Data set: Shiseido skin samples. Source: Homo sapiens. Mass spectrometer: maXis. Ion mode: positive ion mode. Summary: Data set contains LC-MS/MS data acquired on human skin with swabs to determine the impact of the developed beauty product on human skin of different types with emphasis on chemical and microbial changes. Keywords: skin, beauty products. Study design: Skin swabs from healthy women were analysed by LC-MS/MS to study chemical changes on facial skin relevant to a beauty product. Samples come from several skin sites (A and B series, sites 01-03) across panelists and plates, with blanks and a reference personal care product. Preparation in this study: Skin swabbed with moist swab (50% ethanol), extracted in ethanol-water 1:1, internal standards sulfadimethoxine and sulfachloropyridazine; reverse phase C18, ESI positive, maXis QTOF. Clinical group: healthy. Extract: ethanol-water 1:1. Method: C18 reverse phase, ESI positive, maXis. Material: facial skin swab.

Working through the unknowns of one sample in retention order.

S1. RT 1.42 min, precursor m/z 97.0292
79.0091,73.40; 79.0166,100.00 = C5H3O+; 93.9036,19.15
Identity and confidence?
Tentative composition C5H5O2+. Estimated probability 0.51.
Candidates for C5H4O2 [M+H]+, with the chance of each: 2-Pyrone, O=c1cccco1: 18% | not listed: 82%

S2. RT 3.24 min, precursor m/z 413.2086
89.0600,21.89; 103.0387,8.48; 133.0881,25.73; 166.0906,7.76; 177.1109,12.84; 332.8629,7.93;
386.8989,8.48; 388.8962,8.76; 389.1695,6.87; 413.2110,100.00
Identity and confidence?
No confident match or formula.

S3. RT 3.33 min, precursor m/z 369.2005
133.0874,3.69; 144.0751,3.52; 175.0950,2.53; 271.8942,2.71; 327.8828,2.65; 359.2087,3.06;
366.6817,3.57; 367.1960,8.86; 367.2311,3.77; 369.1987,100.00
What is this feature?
No annotation.

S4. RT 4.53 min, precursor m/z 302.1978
84.0449,5.83 = C4H6NO+; 102.0555,11.85 = C4H8NO2+; 130.0498,60.11 = C5H8NO3+; 131.0535,4.84; 148.0606,100.00 = C5H10NO4+; 149.0638,3.86;
155.1436,5.82 = C10H19O+; 284.1882,5.79 = C15H26NO4+; 302.1939,24.23 = C15H28NO5+ (precursor)
Annotation?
Likely Glu-C10:0, CCCCCCCCCC(=O)NC(CCC(=O)O)C(=O)O (C15H27NO5, [M+H]+). Estimated probability 0.76.
Candidates for C15H27NO5 [M+H]+, with the chance of each: Glu-C10:0, CCCCCCCCCC(=O)NC(CCC(=O)O)C(=O)O: 76% | not listed: 24%

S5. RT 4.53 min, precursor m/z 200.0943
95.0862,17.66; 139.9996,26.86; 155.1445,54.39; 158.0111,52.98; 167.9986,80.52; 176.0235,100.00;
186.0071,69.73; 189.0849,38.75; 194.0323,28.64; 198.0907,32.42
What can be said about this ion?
No annotation.

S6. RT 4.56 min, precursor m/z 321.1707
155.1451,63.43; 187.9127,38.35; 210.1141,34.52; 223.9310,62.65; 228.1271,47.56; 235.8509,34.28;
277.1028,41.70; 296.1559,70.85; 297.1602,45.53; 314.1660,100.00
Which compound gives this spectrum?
Unknown.

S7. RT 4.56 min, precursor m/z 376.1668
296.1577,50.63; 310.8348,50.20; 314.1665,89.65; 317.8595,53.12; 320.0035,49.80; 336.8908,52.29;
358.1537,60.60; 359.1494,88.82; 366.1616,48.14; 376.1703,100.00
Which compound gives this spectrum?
Tentative composition C19H23FN3O4+. Some main peaks are unassigned, so the spectrum may be mixed.

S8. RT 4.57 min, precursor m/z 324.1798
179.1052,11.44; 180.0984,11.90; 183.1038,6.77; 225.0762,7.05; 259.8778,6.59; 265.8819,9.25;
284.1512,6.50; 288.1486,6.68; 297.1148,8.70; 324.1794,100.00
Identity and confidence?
Composition C15H27NNaO5+; not identified further. This ion alone may not settle the call.

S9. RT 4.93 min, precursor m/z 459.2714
102.0551,28.83 = C4H8NO2+; 130.0526,10.57; 148.0600,44.92 = C5H10NO4+; 284.2236,13.84 = C16H30NO3+; 307.3049,6.60; 312.2189,100.00 = C17H30NO4+;
313.2198,20.79; 402.8531,8.10; 431.1526,6.60; 457.2779,39.79
Which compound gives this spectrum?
Tentative composition C22H39N2O8+. Estimated probability 0.55.
Candidates for C22H38N2O8 [M+H]+, with the chance of each: CCCCCCCCCCCC(=O)NC(CCC(=O)NC(CCC(=O)O)C(=O)O)C(=O)O: 39% | not listed: 61%

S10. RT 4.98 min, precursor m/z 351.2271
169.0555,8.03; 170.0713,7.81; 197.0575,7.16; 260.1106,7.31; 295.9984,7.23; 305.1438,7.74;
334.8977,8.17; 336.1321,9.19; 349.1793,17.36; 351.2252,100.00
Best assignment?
Composition C17H32N2NaO4+; not identified further. This ion alone may not settle the call.

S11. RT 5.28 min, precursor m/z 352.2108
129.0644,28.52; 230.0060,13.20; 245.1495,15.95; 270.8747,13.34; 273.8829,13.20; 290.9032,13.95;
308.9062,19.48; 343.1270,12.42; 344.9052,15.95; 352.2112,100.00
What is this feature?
Composition C17H31NNaO5+; not identified further. This ion alone may not settle the call. Some main peaks are unassigned, so the spectrum may be mixed.

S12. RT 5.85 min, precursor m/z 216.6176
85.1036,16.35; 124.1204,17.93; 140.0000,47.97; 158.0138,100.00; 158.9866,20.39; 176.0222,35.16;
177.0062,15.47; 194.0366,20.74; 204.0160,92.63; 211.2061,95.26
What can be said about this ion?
No annotation.

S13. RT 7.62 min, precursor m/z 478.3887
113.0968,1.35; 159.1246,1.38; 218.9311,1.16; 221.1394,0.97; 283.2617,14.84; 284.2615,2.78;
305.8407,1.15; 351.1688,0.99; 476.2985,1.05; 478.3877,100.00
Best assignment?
Formula candidates: C29H52NO4+ (score 0.35, explains 53%).

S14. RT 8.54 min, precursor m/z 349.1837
122.8492,3.49; 223.0683,7.54 = C11H9F2N2O+; 290.1590,9.19; 293.1830,14.89 = C17H23F2N2+; 318.7347,3.31; 321.8763,5.70;
349.1810,100.00 = C18H23F2N4O+ (precursor)
Identity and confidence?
Tentative composition C18H23F2N4O+. Estimated probability 0.68.
